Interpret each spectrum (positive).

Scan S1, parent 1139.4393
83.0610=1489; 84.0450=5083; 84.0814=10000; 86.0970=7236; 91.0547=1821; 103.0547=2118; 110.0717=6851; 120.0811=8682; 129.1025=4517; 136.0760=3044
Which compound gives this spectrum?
Low-mass fragments fit 120.0811 C8H10N+, 86.0970 C5H12N+, 84.0814 C5H10N+. Possible markers: 120.0811 (phenylalanine immonium), 84.0814 (lysine or pipecolate immonium). RT 5.9 min.

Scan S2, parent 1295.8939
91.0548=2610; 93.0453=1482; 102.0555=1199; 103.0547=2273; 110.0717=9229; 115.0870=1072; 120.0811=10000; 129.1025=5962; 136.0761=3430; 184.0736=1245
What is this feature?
Low-mass fragments fit 136.0761 C8H10NO+, 120.0811 C8H10N+, 110.0717 C5H8N3+. Possible markers: 136.0761 (tyrosine immonium), 120.0811 (phenylalanine immonium), 110.0717 (histidine immonium). RT 6.0 min.

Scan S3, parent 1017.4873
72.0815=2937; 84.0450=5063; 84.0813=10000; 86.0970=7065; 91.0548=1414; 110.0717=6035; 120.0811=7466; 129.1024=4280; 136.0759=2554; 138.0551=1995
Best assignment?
Low-mass fragments fit 120.0811 C8H10N+, 86.0970 C5H12N+, 84.0813 C5H10N+. Possible markers: 120.0811 (phenylalanine immonium), 84.0813 (lysine or pipecolate immonium). RT 6.0 min.

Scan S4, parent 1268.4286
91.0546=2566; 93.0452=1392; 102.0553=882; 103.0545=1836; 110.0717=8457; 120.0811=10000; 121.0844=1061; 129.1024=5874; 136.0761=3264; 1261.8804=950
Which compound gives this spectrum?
Low-mass fragments fit 136.0761 C8H10NO+, 120.0811 C8H10N+, 110.0717 C5H8N3+. Possible markers: 136.0761 (tyrosine immonium), 120.0811 (phenylalanine immonium), 110.0717 (histidine immonium). RT 6.1 min.

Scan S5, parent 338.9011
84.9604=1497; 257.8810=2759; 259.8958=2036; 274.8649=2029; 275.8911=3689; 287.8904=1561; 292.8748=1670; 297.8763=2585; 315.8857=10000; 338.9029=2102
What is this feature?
Reads as inorganic or metal-containing ion. RT 6.3 min.

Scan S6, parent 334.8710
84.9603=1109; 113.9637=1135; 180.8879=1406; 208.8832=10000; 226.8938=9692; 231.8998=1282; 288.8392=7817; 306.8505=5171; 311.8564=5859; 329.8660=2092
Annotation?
Reads as inorganic or metal-containing ion. RT 6.5 min.

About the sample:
Source: Mus musculus
MS platform: Q Exactive Plus
Sample metadata: extract: methanol-water then dichloromethane-methanol; material: plasma; latitude and longitude as deposited: 35.19 N, 97.44 W; health: influenza; method: C8 reverse phase, positive polarity, ddMS2, Q Exactive Plus; treatment: influenza A virus infection
Data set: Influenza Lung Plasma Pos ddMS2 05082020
